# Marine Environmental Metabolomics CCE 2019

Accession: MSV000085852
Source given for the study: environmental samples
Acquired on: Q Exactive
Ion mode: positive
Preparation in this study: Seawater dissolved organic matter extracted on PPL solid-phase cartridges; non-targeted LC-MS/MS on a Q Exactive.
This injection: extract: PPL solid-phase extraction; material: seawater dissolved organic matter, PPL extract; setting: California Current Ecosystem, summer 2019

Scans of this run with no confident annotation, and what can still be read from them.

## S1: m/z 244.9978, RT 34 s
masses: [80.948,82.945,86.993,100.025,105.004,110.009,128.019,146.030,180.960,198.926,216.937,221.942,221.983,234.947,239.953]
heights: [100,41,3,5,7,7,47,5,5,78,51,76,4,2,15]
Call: Reads as inorganic or metal-containing ion.

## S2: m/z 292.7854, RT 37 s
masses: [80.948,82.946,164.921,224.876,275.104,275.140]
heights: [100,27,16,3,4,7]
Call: Reads as inorganic or metal-containing ion.

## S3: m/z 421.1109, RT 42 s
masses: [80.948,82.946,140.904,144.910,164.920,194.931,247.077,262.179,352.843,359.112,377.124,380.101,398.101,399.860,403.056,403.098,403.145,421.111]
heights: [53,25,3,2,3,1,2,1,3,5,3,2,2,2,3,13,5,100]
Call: Ion formula C18H22NaO10+; adduct and structure open. This ion alone may not settle the call.

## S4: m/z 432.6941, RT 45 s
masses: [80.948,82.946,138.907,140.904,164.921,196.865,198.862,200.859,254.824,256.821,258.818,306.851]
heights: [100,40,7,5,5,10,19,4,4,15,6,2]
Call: Reads as inorganic or metal-containing ion.

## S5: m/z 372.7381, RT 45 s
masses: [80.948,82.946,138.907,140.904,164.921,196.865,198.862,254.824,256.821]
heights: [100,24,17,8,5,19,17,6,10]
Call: Reads as inorganic or metal-containing ion.

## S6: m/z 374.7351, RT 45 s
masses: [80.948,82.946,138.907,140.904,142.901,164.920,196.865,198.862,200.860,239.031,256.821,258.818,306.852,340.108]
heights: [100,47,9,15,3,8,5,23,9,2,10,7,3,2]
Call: Reads as inorganic or metal-containing ion.

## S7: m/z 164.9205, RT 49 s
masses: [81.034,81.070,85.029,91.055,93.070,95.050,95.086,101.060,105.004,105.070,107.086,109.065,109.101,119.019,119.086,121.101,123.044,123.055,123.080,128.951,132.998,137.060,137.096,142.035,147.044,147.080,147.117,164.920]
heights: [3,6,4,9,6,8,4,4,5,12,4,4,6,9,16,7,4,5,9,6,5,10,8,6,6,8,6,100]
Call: Formula: undetermined. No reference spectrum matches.

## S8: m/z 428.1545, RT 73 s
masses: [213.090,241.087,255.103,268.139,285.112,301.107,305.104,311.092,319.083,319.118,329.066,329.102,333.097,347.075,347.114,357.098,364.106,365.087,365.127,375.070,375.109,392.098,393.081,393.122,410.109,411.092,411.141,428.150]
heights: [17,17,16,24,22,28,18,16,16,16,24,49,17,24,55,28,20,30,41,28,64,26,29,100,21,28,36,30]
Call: Ion C19H26NO10+, likely [M+NH4]+ of C19H22O10; structure open.

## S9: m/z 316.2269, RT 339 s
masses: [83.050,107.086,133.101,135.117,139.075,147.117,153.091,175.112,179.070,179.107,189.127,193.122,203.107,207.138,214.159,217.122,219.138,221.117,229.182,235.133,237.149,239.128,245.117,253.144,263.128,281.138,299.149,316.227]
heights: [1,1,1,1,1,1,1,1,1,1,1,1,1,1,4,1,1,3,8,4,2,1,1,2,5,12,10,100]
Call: By mass alone: 147.117 C11H15+, 135.117 C10H15+, 133.101 C10H13+, 107.086 C8H11+, 83.050 C5H7O+. Formula: undetermined. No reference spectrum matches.

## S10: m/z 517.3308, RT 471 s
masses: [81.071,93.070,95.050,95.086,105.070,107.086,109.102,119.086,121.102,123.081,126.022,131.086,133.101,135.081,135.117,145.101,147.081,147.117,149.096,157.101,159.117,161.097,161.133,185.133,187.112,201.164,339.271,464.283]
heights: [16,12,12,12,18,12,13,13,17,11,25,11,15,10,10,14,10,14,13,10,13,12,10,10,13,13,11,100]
label: ["C6H9+","C7H9+","C6H7O+","C7H11+","C8H9+","C8H11+","C8H13+","C9H11+","C9H13+","C8H11O+","C2H8NO3S+","C10H11+","C10H13+","C9H11O+","C10H15+",null,"C10H11O+","C11H15+","C10H13O+","C12H13+","C12H15+","C11H13O+","C12H17+","C14H17+","C13H15O+","C15H21+",null,"C26H42NO4S+ (2 H2O + NH3 lost)"]
Call: Likely Taurodeoxycholic acid, CC(CCC(=O)NCCS(=O)(=O)O)C1CCC2C3CCC4CC(O)CCC4(C)C3CC(O)C12C or a close isomer (C26H45NO6S, [M+NH4]+).
Structure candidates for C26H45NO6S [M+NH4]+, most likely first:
Taurodeoxycholic acid, CC(CCC(=O)NCCS(=O)(=O)O)C1CCC2C3CCC4CC(O)CCC4(C)C3CC(O)C12C: 45%
CSCCC(NC(CO)C1(O)CCC2C3CCC4CC(O)CCC4(C)C3C(O)CC21C)C(=O)O: 7%
Taurochenodeoxycholic acid, CC(CCC(=O)NCCS(=O)(=O)O)C1CCC2C3C(O)CC4CC(O)CCC4(C)C3CCC12C: 4%
CC(CCC(=O)NCCS(=O)(=O)O)C1CCC2C1C(C)CC1C2C(O)CC2CC(O)CCC21C: 4%
none of these: 40%

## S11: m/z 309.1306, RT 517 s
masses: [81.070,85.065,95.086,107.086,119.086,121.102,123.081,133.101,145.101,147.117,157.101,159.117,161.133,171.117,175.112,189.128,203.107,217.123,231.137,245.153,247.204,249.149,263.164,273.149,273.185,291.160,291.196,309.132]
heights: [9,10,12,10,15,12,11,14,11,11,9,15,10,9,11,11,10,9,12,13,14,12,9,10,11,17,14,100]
label: ["C6H9+","C5H9O+","C7H11+","C8H11+","C9H11+","C9H13+","C8H11O+","C10H13+",null,"C11H15+","C12H13+","C12H15+","C12H17+","C13H15+","C12H15O+","C13H17O+","C13H15O2+","C14H17O2+ (H5NaO4 lost)",null,null,null,null,null,null,null,null,null,"precursor"]
Call: Ion formula C14H22NaO6+; adduct and structure open. This ion alone may not settle the call.

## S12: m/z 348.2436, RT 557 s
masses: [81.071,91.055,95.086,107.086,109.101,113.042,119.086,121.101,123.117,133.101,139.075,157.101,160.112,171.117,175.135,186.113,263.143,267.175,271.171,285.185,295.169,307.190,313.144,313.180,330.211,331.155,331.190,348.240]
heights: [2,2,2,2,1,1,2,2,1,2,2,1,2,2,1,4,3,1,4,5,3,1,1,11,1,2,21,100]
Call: By mass alone: 171.117 C13H15+, 160.112 C11H14N+, 157.101 C12H13+, 133.101 C10H13+, 123.117 C9H15+, 121.101 C9H13+, 119.086 C9H11+, 109.101 C8H13+, 107.086 C8H11+, 95.086 C7H11+, 91.055 C7H7+, 81.071 C6H9+. Formula: undetermined. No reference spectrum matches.

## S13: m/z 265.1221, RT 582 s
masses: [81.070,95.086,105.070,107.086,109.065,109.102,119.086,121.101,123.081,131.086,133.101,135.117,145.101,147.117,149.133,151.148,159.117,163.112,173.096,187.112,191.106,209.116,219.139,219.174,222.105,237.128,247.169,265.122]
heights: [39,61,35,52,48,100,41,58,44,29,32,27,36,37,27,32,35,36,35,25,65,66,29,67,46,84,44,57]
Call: Ion formula probably C18H17O2+.

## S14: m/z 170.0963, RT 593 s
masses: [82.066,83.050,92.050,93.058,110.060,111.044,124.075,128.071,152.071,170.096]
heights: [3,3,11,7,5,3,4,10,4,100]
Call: Ion formula probably C12H12N+.

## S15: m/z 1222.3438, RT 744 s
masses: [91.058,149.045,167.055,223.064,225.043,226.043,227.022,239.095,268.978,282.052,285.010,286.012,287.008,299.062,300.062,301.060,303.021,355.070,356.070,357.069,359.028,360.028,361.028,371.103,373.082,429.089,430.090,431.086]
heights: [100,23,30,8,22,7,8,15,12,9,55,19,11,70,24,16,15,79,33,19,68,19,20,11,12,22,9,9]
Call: Reads as siloxane background ion.

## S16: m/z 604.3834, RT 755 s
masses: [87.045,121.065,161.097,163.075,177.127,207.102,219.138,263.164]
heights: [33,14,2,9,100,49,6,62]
label: ["C4H7O2+","C8H9O+",null,"C10H11O2+","C12H17O+ (*Cc1cc(C)c(O)c(C(C)(C)C)c1)","C12H15O3+","C14H19O2+ (*C(=O)CCc1cc(C)c(O)c(C(C)(C)C)c1)","C16H23O3+ (*CCOC(=O)CCc1cc(C)c(O)c(C(C)(C)C)c1)"]
Call: Likely Cc1cc(CCC(=O)OCCOCCOCCOC(=O)CCc2cc(C)c(O)c(C(C)(C)C)c2)cc(C(C)(C)C)c1O (C34H50O8, [M+NH4]+). Likely class: Benzene and substituted derivatives.
Structure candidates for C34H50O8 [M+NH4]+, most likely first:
Cc1cc(CCC(=O)OCCOCCOCCOC(=O)CCc2cc(C)c(O)c(C(C)(C)C)c2)cc(C(C)(C)C)c1O: 85%
none of these: 15%
